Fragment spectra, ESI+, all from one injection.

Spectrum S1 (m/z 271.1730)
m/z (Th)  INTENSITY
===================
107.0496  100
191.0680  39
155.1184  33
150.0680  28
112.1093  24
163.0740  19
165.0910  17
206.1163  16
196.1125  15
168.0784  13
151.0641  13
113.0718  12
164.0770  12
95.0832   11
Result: Unassigned. RT 3.8 min.

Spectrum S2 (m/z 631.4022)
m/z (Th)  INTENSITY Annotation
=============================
213.1572  100
185.1631  97
270.1473  56        C17H20NO2+
383.2252  50
187.1078  42        C8H15N2O3+
288.1549  41        C12H22N3O5+
231.1686  39
171.0747  25        C5H9N5O2+•
378.1309  21
201.1207  21
482.3007  19        C28H40N3O4+
214.1574  17        C15H20N+
294.2170  16        C16H28N3O2+
500.3139  16        C28H42N3O5+
Result: Ion C29H55N6O9+, likely [M+H]+ of C29H54N6O9; structure open. (p = 0.77). RT 3.8 min.

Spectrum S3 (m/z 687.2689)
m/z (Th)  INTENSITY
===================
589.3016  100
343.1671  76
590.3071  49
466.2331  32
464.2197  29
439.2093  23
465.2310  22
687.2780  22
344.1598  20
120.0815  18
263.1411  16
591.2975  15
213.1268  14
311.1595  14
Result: Small ions: 120.0815 C8H10N+. Possible markers: 120.0815 (phenylalanine immonium). RT 3.8 min.

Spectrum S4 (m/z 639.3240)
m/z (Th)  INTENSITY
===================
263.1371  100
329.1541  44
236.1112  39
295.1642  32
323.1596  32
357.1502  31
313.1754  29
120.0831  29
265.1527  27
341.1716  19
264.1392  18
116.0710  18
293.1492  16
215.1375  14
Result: Small ions: 116.0710 C5H10NO2+. RT 4.0 min.

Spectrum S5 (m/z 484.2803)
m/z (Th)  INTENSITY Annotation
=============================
206.1155  100
207.1211  18
336.2282  17        C18H30N3O3+
318.2185  17
277.1913  12        C16H25N2O2+
319.2050  10        C23H27O+
107.0507  8
205.1338  8         C12H17N2O+
180.1042  5
170.0595  5         C11H8NO+
120.0791  4
342.2228  4
257.1566  4
175.1114  4
Result: Tentatively CC(=O)NCCCCN(CCCNC(=O)CCc1ccc(O)cc1)C(=O)CCc1ccc(O)cc1 (C27H37N3O5, [M+H]+). (p = 0.61). RT 4.0 min.
Possible structures for C27H37N3O5 [M+H]+ (probability): CC(=O)NCCCCN(CCCNC(=O)CCc1ccc(O)cc1)C(=O)CCc1ccc(O)cc1 0.61 | none of these 0.39

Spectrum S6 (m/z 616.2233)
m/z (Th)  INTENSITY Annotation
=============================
462.2657  100
148.0042  56        C2H7NNaO3S+
502.2621  52
463.2714  44
395.2616  42
484.2503  39
520.2653  38        C26H41NaO9+•
337.2545  31
536.2737  21
503.2619  21        C26H40NaO8+
338.2521  20
481.2869  19
536.2296  19
411.2478  18        C24H36NaO4+
Result: Ion formula probably C26H43NNaO10S2+. This ion alone may not settle the call. (p = 0.63). RT 4.0 min.

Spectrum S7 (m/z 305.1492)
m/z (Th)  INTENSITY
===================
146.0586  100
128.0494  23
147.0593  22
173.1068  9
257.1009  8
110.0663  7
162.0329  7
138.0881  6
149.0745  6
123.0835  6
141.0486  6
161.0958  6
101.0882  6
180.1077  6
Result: Ion formula probably C16H21N2O4+. RT 4.2 min.

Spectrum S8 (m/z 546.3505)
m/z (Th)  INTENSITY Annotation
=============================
156.0754  100
178.0874  45
178.1212  39
546.3535  35        C28H49N3NaO6+ precursor
110.0696  29        C3H9N3Na+
291.1711  17
120.0820  16
528.3464  16
159.0842  14
291.2043  12        C15H28N2NaO2+
116.0731  11
136.0747  10        C8H10NO+
142.0870  10        C7H12NO2+
179.1262  10
Result: Ion formula probably C28H49N3NaO6+. (p = 0.59). RT 4.3 min.

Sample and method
Organism or sample type: Mus musculus
Acquired on: maXis
Preparation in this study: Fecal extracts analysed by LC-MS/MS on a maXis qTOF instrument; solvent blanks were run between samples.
Method: maXis qTOF, LC-MS/MS
Treatment: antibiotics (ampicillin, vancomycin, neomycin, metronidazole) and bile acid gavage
Material: feces
Time: before antibiotics
Project: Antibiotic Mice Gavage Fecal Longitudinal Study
